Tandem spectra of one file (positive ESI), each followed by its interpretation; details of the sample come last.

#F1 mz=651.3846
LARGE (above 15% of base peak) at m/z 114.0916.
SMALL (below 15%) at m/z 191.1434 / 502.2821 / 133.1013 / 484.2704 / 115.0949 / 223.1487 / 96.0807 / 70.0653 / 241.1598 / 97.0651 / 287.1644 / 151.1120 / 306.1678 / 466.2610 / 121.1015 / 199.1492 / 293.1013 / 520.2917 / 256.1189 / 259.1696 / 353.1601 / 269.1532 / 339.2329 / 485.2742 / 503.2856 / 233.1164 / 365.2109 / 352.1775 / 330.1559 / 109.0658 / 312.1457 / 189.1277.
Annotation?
By mass alone: 133.1013 C10H13+, 114.0916 C6H12NO+, 97.0651 C6H9O+, 96.0807 C6H10N+, 70.0653 C4H8N+. Eluted at 594 s.

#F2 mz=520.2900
LARGE (above 15% of base peak) at m/z 133.1013 [C10H13+] / 109.0650 [C7H9O+] / 233.1191 / 105.0699 [C8H9+] / 217.1226 [C14H17O2+] / 212.0226 / 199.1144 / 205.1238 / 235.1503 / 230.0331 / 241.1580 / 256.1157 / 70.0650 / 114.0561 / 187.1113 [C13H15O+] / 227.1439 [C16H19O+] / 102.0556 / 199.1474 / 171.1181 [C13H15+] / 518.2716 / 97.0649 [C6H9O+] / 293.1010 / 180.0643 / 163.1124 [C11H15O+] / 243.1040 [C18H13N+•] / 196.0965 [C10H14NO3+] / 257.1214 [C19H15N+•] / 306.1706 [C17H24NO4+] / 323.1530 / 386.1223 / 107.0866 [C8H11+] / 242.1218 / 192.0650 [C10H10NO3+] / 222.0774 [C11H12NO4+] / 248.0912 / 131.0864 [C10H11+].
What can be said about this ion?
Best ion formula, uncertain: C28H42NO8+. Eluted at 628 s.

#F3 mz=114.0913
LARGE (above 15% of base peak) at m/z 70.0652 [C4H8N+] / 72.9372.
SMALL (below 15%) at m/z 69.0701 [C5H9+] / 91.0531 / 75.0266 / 56.9647 / 80.9937 / 71.9288 / 114.0912 [C6H12NO+ (precursor)] / 67.0554 / 96.0806 / 79.0541 / 72.0439 / 90.9464 / 68.0493 / 88.0756 / 112.0669 / 58.0642 / 70.9418 / 74.0604 / 82.9799 / 93.0346 / 66.9858 / 67.9351 / 69.0454 / 71.0502 / 98.0600 / 59.9996 / 66.0193 / 78.9980 / 100.9912 / 62.9835 / 97.0651 / 110.0344 / 85.0114 / 68.9448.
Best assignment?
Likely formula C6H11NO ([M+H]+, ion C6H12NO+). Eluted at 598 s.
Possible structures for C6H11NO [M+H]+ (probability): 2,4,5-trimethyl-2,5-dihydro-1,3-oxazole, CC1=NC(C)OC1C, p=0.25; something else, p=0.75

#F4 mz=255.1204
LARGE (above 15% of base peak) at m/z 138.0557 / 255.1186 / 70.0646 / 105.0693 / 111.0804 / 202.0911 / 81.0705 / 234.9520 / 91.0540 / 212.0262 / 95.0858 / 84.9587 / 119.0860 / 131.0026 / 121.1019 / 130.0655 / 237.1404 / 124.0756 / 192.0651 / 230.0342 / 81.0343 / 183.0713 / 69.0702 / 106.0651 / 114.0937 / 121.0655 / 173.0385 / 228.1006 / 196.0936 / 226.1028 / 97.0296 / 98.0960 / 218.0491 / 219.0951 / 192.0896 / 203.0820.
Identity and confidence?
By mass alone: 130.0655 C9H8N+, 119.0860 C9H11+, 111.0804 C7H11O+, 106.0651 C7H8N+, 98.0960 C6H12N+, 95.0858 C7H11+, 91.0540 C7H7+, 81.0705 C6H9+, 70.0646 C4H8N+, 69.0702 C5H9+. Eluted at 616 s.

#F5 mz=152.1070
LARGE (above 15% of base peak) at m/z 152.1074 [C9H14NO+ (precursor)] / 134.0602 / 68.9828 / 124.1117 [C8H14N+].
SMALL (below 15%) at m/z 134.0968 [C9H12N+] / 106.0653 [C7H8N+] / 137.0845 [C8H11NO+•] / 110.0601 [C6H8NO+] / 130.0659 / 67.0538 [C5H7+] / 79.0542 [C6H7+] / 86.9926 / 91.0538 [C7H7+] / 82.0652 [C5H8N+] / 70.0656 [C4H8N+] / 66.0186 / 110.0078 / 81.0699 [C6H9+] / 135.0918 / 108.0686 / 128.0200 / 124.0761 [C7H10NO+] / 82.0132 / 56.9646 / 94.0656 [C6H8N+] / 70.9805 / 96.9886 / 96.0441 [C5H6NO+] / 84.0124 / 65.0389 [C5H5+] / 84.0817 [C5H10N+] / 123.0922 / 107.0864 [C8H11+] / 122.0195 / 110.0959 [C7H12N+] / 105.0461.
Annotation?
Likely formula C9H13NO ([M+H]+, ion C9H14NO+). Eluted at 598 s.

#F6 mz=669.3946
LARGE (above 15% of base peak) at m/z 114.0915 [C6H12NO+] / 133.1014 [C10H13+].
SMALL (below 15%) at m/z 191.1436 [C13H19O+] / 502.2806 / 484.2700 / 109.0649 [C7H9O+] / 256.1184 [C12H18NO5+] / 115.0951 / 233.1176 [C14H17O3+] / 520.2910 [C28H42NO8+] / 97.0650 [C6H9O+] / 223.1487 [C17H19+] / 241.1593 [C17H21O+] / 96.0811 [C6H10N+] / 352.1761 [C18H26NO6+] / 70.0652 [C4H8N+] / 466.2599 / 199.1488 [C15H19+] / 151.1118 [C10H15O+] / 173.1332 / 503.2841 / 334.1656 / 227.1435 / 259.1698 / 485.2736 / 107.0859 / 189.1280 / 171.1172 / 337.2167 / 365.2118 / 245.1542 / 209.1330 / 339.2328 / 102.0551 / 347.2017 / 134.1050.
Which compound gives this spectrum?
Best ion formula, uncertain: C34H57N2O11+. Eluted at 625 s.

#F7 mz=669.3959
LARGE (above 15% of base peak) at m/z 114.0915 [C6H12NO+].
SMALL (below 15%) at m/z 191.1433 [C13H19O+] / 502.2805 / 484.2703 / 107.0857 [C8H11+] / 115.0951 / 133.1016 [C10H13+] / 96.0810 [C6H10N+] / 223.1486 [C17H19+] / 241.1591 [C17H21O+] / 70.0648 [C4H8N+] / 97.0649 [C6H9O+] / 520.2919 [C28H42NO8+] / 199.1487 [C15H19+] / 466.2602 / 209.1327 [C16H17+] / 227.1434 / 225.1640 / 109.0650 / 271.1695 / 135.0811 / 256.1183 / 337.2163 / 151.1128 / 187.1117 / 173.1330 / 259.1702 / 485.2746 / 189.1280 / 319.2068 / 243.1741 / 214.1077 / 503.2819 / 365.2117 / 339.2325 / 217.1591.
Best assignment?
Best ion formula, uncertain: C34H57N2O11+. Eluted at 620 s.

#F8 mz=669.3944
LARGE (above 15% of base peak) at m/z 114.0915 [C6H12NO+] / 191.1435 [C13H19O+] / 133.1016 [C10H13+].
SMALL (below 15%) at m/z 502.2809 / 484.2705 / 520.2915 [C28H42NO8+] / 241.1590 [C17H21O+] / 223.1487 [C17H19+] / 109.0651 [C7H9O+] / 256.1185 [C12H18NO5+] / 115.0950 / 97.0652 [C6H9O+] / 151.1122 [C10H15O+] / 96.0809 [C6H10N+] / 466.2598 / 70.0652 [C4H8N+] / 173.1329 [C13H17+] / 199.1485 [C15H19+] / 107.0856 [C8H11+] / 233.1179 [C14H17O3+] / 503.2846 / 259.1699 [C17H23O2+] / 227.1434 / 485.2746 / 352.1766 / 365.2114 / 189.1276 / 245.1544 / 339.2320 / 121.1017 / 337.2169 / 209.1331 / 171.1176 / 269.1546 / 192.1466 / 287.1644.
Best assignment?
Best ion formula, uncertain: C34H57N2O11+. Eluted at 624 s.

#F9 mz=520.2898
LARGE (above 15% of base peak) at m/z 233.1186 [C14H17O3+] / 133.1018 [C10H13+] / 109.0654 [C7H9O+] / 255.1207 / 194.0138 / 205.1224 [C13H17O2+] / 107.0859 [C8H11+] / 84.0450 / 225.1664 / 206.0824 [C11H12NO3+] / 256.1206 / 227.1436 [C16H19O+] / 292.1162 / 171.1163 [C13H15+] / 212.0232 / 243.1761 / 386.1255 / 223.1473 / 518.2760 / 85.0652 [C5H9O+] / 199.1458 / 199.1131 / 131.0862 [C10H11+] / 370.1523 / 119.0863 [C9H11+] / 228.0883 / 93.0708 [C7H9+] / 219.1151 / 279.1096 [C14H17NO5+•] / 287.1117 / 185.1304 / 105.0702 [C8H9+] / 274.1432 [C16H20NO3+] / 271.1109 / 217.1253 / 194.1140.
Identity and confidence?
Best ion formula, uncertain: C28H42NO8+. Eluted at 630 s.

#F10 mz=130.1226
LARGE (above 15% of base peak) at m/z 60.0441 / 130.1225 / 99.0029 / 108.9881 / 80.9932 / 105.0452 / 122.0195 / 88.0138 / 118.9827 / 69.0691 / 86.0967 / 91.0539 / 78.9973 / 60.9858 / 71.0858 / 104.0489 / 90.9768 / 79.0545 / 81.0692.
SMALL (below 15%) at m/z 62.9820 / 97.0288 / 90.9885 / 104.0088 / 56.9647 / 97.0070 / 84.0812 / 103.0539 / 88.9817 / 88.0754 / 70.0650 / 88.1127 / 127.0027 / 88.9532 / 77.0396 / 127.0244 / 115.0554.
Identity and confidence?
Likely formula C7H15NO ([M+H]+, ion C7H16NO+). Much of the strong signal is not assigned to this ion. Eluted at 629 s.

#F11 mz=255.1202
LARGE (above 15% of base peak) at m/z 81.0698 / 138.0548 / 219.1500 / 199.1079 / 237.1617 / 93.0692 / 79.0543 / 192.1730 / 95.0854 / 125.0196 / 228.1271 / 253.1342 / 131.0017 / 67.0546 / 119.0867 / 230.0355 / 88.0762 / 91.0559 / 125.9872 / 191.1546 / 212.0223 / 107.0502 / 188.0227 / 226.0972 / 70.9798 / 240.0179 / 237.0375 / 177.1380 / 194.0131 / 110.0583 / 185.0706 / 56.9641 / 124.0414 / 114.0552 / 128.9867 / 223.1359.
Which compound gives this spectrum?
By mass alone: 95.0854 C7H11+, 88.0762 C4H10NO+, 81.0698 C6H9+, 79.0543 C6H7+, 67.0546 C5H7+. Eluted at 621 s.

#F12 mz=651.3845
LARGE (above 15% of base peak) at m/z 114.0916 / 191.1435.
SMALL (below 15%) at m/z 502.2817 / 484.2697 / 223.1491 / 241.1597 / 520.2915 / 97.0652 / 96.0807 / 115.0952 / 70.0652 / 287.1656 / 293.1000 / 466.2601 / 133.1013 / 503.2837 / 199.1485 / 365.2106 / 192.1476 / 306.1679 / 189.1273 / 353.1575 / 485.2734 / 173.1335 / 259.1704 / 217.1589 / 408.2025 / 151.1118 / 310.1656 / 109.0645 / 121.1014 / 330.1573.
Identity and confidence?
By mass alone: 114.0916 C6H12NO+, 97.0652 C6H9O+, 96.0807 C6H10N+, 70.0652 C4H8N+. Eluted at 590 s.

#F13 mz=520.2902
LARGE (above 15% of base peak) at m/z 133.1020 [C10H13+] / 109.0645 [C7H9O+] / 233.1181 [C14H17O3+] / 223.1480 [C17H19+] / 217.1224 [C14H17O2+] / 199.1131 [C14H15O+] / 102.0554 / 194.0122 / 256.1191 [C12H18NO5+] / 215.1075 [C14H15O2+] / 86.0957 / 205.1221 [C13H17O2+] / 293.1004 / 114.0915 / 227.1438 [C16H19O+] / 84.0446 / 95.0851 [C7H11+] / 323.1487 [C17H23O6+] / 70.0651 / 105.0697 [C8H9+] / 274.1413 / 386.1275 / 114.0557 / 135.0804 [C9H11O+] / 121.1000 / 85.0652 [C5H9O+] / 180.0666 [C9H10NO3+] / 163.1101 / 224.1519 / 187.1133.
SMALL (below 15%) at m/z 196.0962 [C10H14NO3+] / 200.1542 / 255.1205 / 241.1588 [C17H21O+] / 197.1322 [C15H17+] / 192.1050.
What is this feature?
Best ion formula, uncertain: C28H42NO8+. This scan alone may not settle the call. Eluted at 627 s.

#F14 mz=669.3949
LARGE (above 15% of base peak) at m/z 114.0915 [C6H12NO+] / 191.1434 [C13H19O+].
SMALL (below 15%) at m/z 502.2807 / 484.2700 / 133.1015 [C10H13+] / 223.1490 [C17H19+] / 241.1591 [C17H21O+] / 520.2914 [C28H42NO8+] / 115.0949 / 151.1121 [C10H15O+] / 107.0855 [C8H11+] / 97.0650 [C6H9O+] / 466.2600 / 109.0650 [C7H9O+] / 199.1486 [C15H19+] / 70.0654 [C4H8N+] / 256.1187 [C12H18NO5+] / 96.0810 [C6H10N+] / 227.1440 [C16H19O+] / 173.1328 [C13H17+] / 365.2121 [C24H29O3+] / 337.2163 / 485.2736 / 503.2840 / 259.1696 / 233.1183 / 339.2319 / 209.1333 / 245.1545 / 95.0493 / 189.1279 / 121.1021 / 102.0551 / 352.1769 / 347.2016 / 171.1172.
Best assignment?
Best ion formula, uncertain: C34H57N2O11+. Eluted at 622 s.

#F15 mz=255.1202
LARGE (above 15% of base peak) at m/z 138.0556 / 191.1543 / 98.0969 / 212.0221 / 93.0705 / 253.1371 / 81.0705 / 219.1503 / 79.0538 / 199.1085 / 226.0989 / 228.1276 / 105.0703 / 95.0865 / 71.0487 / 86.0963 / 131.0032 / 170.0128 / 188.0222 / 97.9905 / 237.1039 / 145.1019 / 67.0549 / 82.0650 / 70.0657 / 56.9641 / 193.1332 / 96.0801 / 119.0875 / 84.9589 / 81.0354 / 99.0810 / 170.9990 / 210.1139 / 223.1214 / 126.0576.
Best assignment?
By mass alone: 145.1019 C11H13+, 105.0703 C8H9+, 99.0810 C6H11O+, 98.0969 C6H12N+, 93.0705 C7H9+, 86.0963 C5H12N+, 82.0650 C5H8N+, 81.0705 C6H9+, 79.0538 C6H7+, 70.0657 C4H8N+, 67.0549 C5H7+. Eluted at 619 s.

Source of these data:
Organism or sample type: Streptomyces
Instrument: maXis
Preparation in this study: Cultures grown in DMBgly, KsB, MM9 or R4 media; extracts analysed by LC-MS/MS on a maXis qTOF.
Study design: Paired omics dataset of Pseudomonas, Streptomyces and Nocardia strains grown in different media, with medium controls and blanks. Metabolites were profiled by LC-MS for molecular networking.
Medium: R4
Strain: DH12
Study: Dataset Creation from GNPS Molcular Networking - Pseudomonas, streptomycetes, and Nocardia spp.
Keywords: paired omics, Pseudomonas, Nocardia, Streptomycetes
